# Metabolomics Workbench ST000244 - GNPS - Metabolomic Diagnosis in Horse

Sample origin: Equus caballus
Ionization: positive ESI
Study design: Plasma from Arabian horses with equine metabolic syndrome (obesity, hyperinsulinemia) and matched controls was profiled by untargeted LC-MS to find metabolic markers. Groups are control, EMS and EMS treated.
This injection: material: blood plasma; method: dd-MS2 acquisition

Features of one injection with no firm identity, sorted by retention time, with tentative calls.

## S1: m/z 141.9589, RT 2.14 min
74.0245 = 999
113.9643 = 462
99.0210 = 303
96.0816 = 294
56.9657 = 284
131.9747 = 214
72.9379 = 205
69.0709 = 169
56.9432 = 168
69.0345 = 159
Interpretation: Reads as inorganic or metal-containing ion. A better scan would help confirm this. Confidence 0.75.

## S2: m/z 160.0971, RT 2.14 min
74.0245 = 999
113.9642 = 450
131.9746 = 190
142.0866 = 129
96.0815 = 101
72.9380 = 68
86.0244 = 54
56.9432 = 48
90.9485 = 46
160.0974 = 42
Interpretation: Ion C7H14NO3+, likely [M+H]+ of C7H13NO3; structure open. Confidence 0.84.
Fragment ions: 160.0974: C7H14NO3+ (precursor); 142.0866: C7H12NO2+; 96.0815: C6H10N+; 86.0244: C3H4NO2+; 74.0245: C2H4NO2+

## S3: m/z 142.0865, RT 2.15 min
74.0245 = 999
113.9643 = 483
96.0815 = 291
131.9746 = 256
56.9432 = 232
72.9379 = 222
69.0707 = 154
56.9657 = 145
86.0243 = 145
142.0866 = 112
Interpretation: Ion C7H12NO2+, likely [M+H]+ of C7H11NO2; structure open. Likely class: Carboxylic acids and derivatives. Confidence 0.73.
Fragment ions: 142.0866: C7H12NO2+ (precursor); 96.0815: C6H10N+; 86.0243: C3H4NO2+; 74.0245: C2H4NO2+; 69.0707: C5H9+
Ranked candidates for C7H11NO2 [M+H]+: 4-methyl-1,2,3,6-tetrahydropyridine-2-carboxylic acid, CC1=CCNC(C(=O)O)C1 (0.25); Hypoglycin A, C=C1CC1CC(N)C(=O)O (0.11); not listed (0.64)

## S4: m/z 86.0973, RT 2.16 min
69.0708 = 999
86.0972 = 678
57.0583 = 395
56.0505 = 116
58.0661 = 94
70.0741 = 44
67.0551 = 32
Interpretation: Precursor loses NH3 to 69.0708. Low-mass fragments fit 69.0708 C5H9+, 58.0661 C3H8N+, 56.0505 C3H6N+.

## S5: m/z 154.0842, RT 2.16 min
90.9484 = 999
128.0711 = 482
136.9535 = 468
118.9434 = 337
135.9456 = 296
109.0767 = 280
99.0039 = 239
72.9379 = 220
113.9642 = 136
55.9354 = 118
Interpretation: Ion formula probably C6H13NNaO2+. Much of the strong signal is not assigned to this ion.

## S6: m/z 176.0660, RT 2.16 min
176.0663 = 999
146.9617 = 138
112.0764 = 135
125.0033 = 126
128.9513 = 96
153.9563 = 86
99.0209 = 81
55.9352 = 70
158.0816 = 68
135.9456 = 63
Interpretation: No annotation.

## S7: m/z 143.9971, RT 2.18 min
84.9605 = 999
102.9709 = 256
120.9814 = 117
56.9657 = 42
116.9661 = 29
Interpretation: Reads as inorganic or metal-containing ion. Confidence 0.80.

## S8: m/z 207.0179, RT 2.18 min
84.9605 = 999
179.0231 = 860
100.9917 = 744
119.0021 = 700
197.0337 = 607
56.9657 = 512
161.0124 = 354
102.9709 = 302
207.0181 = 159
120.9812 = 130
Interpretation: Reads as calcium adduct ion (CaC5H11O6+). Confidence 0.72.

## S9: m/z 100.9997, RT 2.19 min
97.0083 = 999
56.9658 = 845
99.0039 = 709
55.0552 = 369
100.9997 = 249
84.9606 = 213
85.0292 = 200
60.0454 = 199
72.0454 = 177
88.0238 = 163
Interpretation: No annotation.

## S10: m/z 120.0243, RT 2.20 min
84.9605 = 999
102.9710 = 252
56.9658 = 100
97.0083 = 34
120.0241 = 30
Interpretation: Reads as inorganic or metal-containing ion. Confidence 0.80.

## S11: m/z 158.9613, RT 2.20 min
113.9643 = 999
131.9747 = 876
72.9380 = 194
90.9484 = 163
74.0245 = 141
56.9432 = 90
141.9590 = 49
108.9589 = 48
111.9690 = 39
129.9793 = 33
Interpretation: Reads as inorganic or metal-containing ion. Confidence 0.80.

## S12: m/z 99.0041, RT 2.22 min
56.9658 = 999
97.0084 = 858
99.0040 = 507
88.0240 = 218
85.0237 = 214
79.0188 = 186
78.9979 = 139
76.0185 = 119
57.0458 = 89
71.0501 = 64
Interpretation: Precursor loses HF to 78.9979.

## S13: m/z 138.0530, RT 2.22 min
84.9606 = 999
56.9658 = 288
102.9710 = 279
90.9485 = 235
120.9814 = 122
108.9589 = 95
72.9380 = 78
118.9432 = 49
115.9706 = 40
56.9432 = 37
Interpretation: Ion formula probably C5H9NNaO2+. Another ion of the same compound would help confirm this. Much of the strong signal is not assigned to this ion.

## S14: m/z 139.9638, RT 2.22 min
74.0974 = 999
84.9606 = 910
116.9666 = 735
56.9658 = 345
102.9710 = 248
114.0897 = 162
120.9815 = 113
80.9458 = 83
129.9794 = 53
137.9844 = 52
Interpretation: Reads as inorganic or metal-containing ion. Confidence 0.80.

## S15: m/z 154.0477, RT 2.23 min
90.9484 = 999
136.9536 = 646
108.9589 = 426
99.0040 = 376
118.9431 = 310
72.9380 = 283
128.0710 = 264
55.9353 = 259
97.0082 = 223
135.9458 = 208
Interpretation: Unassigned.

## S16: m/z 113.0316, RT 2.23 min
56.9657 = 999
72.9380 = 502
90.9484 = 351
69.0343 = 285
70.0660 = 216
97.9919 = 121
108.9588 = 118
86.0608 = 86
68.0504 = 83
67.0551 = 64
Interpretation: Low-mass fragments fit 68.0504 C4H6N+, 67.0551 C5H7+.

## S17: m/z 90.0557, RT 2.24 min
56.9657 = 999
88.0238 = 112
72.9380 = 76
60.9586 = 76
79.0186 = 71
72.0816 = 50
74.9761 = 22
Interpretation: Ion formula probably C3H8NO2+. Much of the strong signal is not assigned to this ion.

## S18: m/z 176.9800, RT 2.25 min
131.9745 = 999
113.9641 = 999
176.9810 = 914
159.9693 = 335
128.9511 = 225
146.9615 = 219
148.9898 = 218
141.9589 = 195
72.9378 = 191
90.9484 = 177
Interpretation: Reads as inorganic or metal-containing ion. Confidence 0.80.

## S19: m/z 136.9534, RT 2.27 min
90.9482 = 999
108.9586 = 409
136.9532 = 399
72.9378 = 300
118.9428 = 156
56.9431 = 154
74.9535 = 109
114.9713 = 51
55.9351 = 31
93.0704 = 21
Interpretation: Reads as inorganic or metal-containing ion. Confidence 0.80.

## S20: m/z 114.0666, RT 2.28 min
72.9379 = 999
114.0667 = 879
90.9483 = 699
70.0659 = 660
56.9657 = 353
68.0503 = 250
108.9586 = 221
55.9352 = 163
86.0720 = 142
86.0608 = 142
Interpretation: Ion formula probably C4H8N3O+. The call may need more than this one scan.

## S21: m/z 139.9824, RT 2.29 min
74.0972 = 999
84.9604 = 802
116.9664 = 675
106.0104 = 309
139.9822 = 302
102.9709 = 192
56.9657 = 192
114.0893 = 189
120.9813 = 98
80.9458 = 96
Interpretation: Reads as inorganic or metal-containing ion. Confidence 0.80.

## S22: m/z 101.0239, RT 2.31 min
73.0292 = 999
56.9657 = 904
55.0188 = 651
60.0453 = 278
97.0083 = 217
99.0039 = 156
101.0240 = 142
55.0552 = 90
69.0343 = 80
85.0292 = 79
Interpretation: The ion is C4H5O3+. Confidence 0.99.
Fragment ions: 101.0240: C4H5O3+ (precursor); 73.0292: C3H5O2+; 55.0188: C3H3O+
Ranked candidates for C4H6O4 [M+H-H2O]+: Succinic acid, O=C(O)CCC(=O)O (0.30); not listed (0.70)

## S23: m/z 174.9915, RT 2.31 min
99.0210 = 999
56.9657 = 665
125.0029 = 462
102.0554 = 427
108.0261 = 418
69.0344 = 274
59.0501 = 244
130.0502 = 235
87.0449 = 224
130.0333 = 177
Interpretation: Unknown.

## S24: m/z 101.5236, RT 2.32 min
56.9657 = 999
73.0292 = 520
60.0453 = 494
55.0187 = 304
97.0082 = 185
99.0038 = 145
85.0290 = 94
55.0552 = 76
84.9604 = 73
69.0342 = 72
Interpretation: No confident match or formula.

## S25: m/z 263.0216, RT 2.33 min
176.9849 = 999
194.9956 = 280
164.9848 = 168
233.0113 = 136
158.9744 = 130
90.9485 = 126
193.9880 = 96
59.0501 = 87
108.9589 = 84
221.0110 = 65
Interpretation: Reads as iron adduct ion (FeC9H14NO3Na+). Confidence 0.81.

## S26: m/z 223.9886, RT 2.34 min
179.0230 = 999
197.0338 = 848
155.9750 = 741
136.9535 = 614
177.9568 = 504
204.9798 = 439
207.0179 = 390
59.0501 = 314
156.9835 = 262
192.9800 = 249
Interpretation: Reads as iron adduct ion (FeC4H11N3O2Cl+). Confidence 0.90.

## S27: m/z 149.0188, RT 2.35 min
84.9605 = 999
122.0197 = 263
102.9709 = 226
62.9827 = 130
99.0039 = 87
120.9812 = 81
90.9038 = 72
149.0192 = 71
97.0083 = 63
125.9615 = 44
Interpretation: Reads as inorganic or metal-containing ion. Confidence 0.80.

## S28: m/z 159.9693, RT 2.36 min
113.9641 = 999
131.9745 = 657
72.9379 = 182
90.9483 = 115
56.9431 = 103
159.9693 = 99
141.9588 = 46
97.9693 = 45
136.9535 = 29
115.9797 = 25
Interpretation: Reads as inorganic or metal-containing ion. Confidence 0.80.

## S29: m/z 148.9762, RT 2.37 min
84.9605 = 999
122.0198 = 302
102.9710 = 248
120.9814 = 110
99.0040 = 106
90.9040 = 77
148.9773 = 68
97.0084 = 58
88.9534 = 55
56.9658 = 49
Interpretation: Reads as inorganic or metal-containing ion. Confidence 0.80.

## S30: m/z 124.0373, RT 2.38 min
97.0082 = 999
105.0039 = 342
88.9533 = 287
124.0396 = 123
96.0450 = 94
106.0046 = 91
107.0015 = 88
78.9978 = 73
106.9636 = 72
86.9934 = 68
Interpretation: Ion formula probably C6H6NO2+. Much of the strong signal is not assigned to this ion.

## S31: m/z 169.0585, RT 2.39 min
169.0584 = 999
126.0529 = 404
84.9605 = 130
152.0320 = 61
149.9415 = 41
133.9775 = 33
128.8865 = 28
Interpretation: [M+Na]+ of C5H10N2O3, probably beta-Ureidoisobutyric acid, CC(CNC(N)=O)C(=O)O. Likely class: Carboxylic acids and derivatives. Another ion of the same compound would help confirm this. Confidence 0.77.
Fragment ions: 169.0584: C5H10N2NaO3+ (precursor); 152.0320: C5H7NNaO3+; 126.0529: C4H9NNaO2+

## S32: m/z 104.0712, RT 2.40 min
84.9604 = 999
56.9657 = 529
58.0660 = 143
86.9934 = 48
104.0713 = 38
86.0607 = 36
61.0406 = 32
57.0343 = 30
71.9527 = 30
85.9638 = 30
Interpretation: Ion formula probably C4H10NO2+. May be an in-source fragment. Much of the strong signal is not assigned to this ion.

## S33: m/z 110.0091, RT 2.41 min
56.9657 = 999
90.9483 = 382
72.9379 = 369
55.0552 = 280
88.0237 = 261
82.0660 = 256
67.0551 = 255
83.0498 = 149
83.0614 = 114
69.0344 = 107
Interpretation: Unassigned.

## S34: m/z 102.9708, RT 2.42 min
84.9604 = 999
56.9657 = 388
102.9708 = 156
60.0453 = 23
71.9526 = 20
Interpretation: Reads as inorganic or metal-containing ion. A better scan would help confirm this. Confidence 0.67.
